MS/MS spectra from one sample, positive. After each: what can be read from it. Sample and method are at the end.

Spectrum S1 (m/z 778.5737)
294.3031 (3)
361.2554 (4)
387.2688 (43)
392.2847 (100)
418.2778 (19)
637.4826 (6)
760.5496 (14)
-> Ion formula probably C45H81NO7P+. A better scan would help confirm this. Estimated probability 0.89. It comes off at 21.9 min.

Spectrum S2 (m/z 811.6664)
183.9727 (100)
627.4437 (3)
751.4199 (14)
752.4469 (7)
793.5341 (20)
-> Ion formula probably C47H92N2O6P+. Another ion of the same compound would help confirm this. Some main peaks are unassigned, so the spectrum may be mixed. It comes off at 22.1 min.

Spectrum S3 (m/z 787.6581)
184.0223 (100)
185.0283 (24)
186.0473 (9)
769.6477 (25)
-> Losses from the precursor: H2O to 769.6477. Ion formula probably C45H90N2O6P+. What was isolated is the M+2 isotope of that ion. It comes off at 22.2 min.

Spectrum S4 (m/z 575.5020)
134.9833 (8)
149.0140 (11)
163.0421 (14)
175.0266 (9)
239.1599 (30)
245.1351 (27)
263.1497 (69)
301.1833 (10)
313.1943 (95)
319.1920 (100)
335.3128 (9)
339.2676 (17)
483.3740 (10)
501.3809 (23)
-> Ion formula C37H67O4+; adduct and structure open. A better scan would help confirm this. Some main peaks are unassigned, so the spectrum may be mixed. It comes off at 22.3 min.

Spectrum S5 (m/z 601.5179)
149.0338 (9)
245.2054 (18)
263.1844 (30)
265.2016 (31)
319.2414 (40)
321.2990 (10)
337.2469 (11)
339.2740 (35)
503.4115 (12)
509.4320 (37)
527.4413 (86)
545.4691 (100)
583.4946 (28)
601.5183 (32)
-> Ion formula probably C39H69O4+. A better scan would help confirm this. It comes off at 22.4 min.

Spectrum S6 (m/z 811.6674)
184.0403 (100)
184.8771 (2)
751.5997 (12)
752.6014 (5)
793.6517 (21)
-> Probably SM 42:3;O2, C47H91N2O6P, as [M+H]+. A better scan would help confirm this. Estimated probability 0.86. It comes off at 22.4 min.

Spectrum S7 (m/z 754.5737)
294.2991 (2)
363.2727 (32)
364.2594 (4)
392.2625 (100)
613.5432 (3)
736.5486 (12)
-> Ion formula probably C43H81NO7P+. Estimated probability 0.61. It comes off at 22.5 min.

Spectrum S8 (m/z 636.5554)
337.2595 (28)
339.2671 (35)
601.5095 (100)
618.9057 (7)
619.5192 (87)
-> Ion formula C39H74NO5+; adduct and structure open. A better scan would help confirm this. It comes off at 22.5 min.

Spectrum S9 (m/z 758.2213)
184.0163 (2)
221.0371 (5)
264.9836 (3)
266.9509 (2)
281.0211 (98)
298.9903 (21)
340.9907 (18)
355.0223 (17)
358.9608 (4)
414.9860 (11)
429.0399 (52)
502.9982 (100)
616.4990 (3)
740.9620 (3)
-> Likely siloxane background ion. A better scan would help confirm this. Estimated probability 0.93. It comes off at 22.6 min.

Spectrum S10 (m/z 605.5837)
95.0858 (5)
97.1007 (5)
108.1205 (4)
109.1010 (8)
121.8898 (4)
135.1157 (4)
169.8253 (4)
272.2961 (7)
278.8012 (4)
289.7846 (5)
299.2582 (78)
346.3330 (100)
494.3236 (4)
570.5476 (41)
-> Losses from the precursor: H2O + NH3 to 570.5476. Fragments with one fitting formula: 109.1010 C8H13+, 95.0858 C7H11+. Formula: undetermined. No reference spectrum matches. It comes off at 22.6 min.

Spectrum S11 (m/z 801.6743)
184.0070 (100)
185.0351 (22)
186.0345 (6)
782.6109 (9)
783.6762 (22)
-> A weak lead: SM 41:2;O2, C46H91N2O6P, [M+H]+. What was isolated is the M+2 isotope of that ion. Estimated probability 0.56. It comes off at 22.6 min.

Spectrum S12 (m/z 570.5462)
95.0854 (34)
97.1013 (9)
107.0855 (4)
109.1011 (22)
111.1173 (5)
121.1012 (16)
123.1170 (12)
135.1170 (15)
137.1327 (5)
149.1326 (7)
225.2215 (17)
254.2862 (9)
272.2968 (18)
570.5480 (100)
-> Ion formula probably C35H72NO4+. A better scan would help confirm this. Estimated probability 0.68. It comes off at 22.6 min.

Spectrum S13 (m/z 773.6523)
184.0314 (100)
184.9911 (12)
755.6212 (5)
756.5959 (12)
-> Ion C44H90N2O6P+, likely [M+H]+ of C44H89N2O6P; structure open. A better scan would help confirm this. Estimated probability 0.82. It comes off at 22.8 min.

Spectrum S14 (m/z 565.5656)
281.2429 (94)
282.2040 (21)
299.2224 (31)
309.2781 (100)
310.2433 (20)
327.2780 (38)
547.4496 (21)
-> Ion formula C36H73N2O2+; adduct and structure open. A better scan would help confirm this. Some main peaks are unassigned, so the spectrum may be mixed. It comes off at 22.8 min.

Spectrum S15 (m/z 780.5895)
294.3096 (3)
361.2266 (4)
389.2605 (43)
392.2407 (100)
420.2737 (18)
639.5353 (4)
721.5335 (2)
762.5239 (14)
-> Ion formula probably C45H83NO7P+. A better scan would help confirm this. It comes off at 22.8 min.

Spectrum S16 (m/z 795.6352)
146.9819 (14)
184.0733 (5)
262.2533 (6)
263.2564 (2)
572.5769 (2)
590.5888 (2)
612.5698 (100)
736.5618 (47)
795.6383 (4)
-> Losses from the precursor: C3H9N to 736.5618. Main product ions: 736.5618 C41H80NNaO6P+, 146.9819 C2H5NaO4P+. Ion C44H89N2NaO6P+, likely [M+Na]+ of C44H89N2O6P; structure open. Likely class: Sphingolipids. Estimated probability 0.76. It comes off at 22.8 min.

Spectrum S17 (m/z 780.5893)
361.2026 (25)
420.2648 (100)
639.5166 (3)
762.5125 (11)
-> Ion formula C45H83NO7P+; adduct and structure open. A better scan would help confirm this. Estimated probability 0.97. It comes off at 23.0 min.

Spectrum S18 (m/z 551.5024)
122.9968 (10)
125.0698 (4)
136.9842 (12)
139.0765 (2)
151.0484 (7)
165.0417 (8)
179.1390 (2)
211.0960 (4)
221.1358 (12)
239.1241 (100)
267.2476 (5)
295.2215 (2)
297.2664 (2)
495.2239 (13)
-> Ion formula C35H67O4+; adduct and structure open. A better scan would help confirm this. Some main peaks are unassigned, so the spectrum may be mixed. It comes off at 23.1 min.

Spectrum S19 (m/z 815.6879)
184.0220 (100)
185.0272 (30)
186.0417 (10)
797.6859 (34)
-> Ion formula probably C47H94N2O6P+. What was isolated is the M+2 isotope of that ion. It comes off at 23.2 min.

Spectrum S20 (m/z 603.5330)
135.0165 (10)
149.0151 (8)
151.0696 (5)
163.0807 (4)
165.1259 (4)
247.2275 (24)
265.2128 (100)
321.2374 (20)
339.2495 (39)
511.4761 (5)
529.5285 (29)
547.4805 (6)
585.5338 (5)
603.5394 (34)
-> Ion formula C39H71O4+; adduct and structure open. A better scan would help confirm this. Some main peaks are unassigned, so the spectrum may be mixed. It comes off at 23.3 min.

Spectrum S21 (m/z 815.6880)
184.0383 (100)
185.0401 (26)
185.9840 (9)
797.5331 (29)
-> Ion formula probably C47H94N2O6P+. What was isolated is the M+2 isotope of that ion. Estimated probability 0.53. It comes off at 23.3 min.

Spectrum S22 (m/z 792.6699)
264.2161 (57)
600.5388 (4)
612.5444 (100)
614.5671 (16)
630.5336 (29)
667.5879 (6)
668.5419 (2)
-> Ion formula probably C48H90NO7+. A better scan would help confirm this. It comes off at 23.5 min.

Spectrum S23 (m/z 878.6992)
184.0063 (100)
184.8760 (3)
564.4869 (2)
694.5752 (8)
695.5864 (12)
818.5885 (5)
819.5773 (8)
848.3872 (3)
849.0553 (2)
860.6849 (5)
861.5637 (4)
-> Probably PC O-44:5, C52H96NO7P, as [M+H]+. A better scan would help confirm this. Estimated probability 0.75. It comes off at 23.6 min.

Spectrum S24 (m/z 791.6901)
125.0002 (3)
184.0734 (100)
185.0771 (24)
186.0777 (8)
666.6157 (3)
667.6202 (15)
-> Probably SM 40:0;O2, C45H93N2O6P, as [M+H]+. What was isolated is the M+2 isotope of that ion. Estimated probability 0.72. It comes off at 23.6 min.

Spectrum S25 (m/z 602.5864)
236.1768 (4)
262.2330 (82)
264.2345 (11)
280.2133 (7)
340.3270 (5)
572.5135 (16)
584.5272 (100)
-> Ion formula C40H76NO2+; adduct and structure open. A better scan would help confirm this. Some main peaks are unassigned, so the spectrum may be mixed. It comes off at 23.6 min.

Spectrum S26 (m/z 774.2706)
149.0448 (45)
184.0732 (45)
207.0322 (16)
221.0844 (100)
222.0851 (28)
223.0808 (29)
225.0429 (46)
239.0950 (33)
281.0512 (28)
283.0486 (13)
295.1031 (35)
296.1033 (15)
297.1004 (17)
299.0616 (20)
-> Fragments with one fitting formula: 149.0448 C5H9O5+. Formula: undetermined. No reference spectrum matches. It comes off at 23.8 min.

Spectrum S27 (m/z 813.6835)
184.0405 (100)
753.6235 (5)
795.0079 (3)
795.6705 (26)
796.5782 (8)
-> Ion C47H94N2O6P+, likely [M+H]+ of C47H93N2O6P; structure open. Likely class: Sphingolipids. A better scan would help confirm this. Estimated probability 0.80. It comes off at 23.9 min.

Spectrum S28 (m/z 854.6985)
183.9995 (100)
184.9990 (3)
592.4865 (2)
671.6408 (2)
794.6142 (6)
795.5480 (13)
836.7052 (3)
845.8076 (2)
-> Ion formula probably C50H97NO7P+. A better scan would help confirm this. Estimated probability 0.71. It comes off at 24.1 min.

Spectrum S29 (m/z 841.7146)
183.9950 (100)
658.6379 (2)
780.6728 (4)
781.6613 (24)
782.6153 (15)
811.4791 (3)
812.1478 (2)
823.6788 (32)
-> Ion formula probably C49H98N2O6P+. A better scan would help confirm this. It comes off at 24.1 min.

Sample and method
Sample origin: Homo sapiens
MS platform: LTQ Velos ETD
Material: blood plasma
Method: LC-MS/MS lipidomics positive mode
Clinical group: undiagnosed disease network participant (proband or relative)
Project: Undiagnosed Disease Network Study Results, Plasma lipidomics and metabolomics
